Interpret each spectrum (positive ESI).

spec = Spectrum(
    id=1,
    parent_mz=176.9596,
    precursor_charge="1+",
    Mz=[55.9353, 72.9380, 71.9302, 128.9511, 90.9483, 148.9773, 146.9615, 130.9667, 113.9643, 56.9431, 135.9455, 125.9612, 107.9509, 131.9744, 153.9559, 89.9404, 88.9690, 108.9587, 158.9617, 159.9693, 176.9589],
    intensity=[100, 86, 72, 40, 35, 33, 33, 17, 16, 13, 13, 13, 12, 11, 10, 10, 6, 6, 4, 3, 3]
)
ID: Likely inorganic or metal-containing ion. It comes off at 0.5 min. Collision energy 60.

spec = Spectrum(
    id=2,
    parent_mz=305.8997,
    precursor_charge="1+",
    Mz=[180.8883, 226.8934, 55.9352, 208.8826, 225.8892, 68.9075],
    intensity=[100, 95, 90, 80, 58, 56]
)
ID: Likely inorganic or metal-containing ion. It comes off at 0.5 min. Collision energy 60.

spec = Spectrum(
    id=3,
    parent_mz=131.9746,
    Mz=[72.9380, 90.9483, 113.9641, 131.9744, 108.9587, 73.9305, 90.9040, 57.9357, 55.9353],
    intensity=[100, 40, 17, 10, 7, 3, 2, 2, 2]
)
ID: Likely inorganic or metal-containing ion. It comes off at 0.5 min. Collision energy 60.

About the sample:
Species: Rattus norvegicus
Instrument: Thermo Q Exactive Orbitrap
Sample: material: feces; time: 2 weeks; health: CCl4-induced liver fibrosis; treatment: normal saline (CCl4 model control); sample source: normal saline
Data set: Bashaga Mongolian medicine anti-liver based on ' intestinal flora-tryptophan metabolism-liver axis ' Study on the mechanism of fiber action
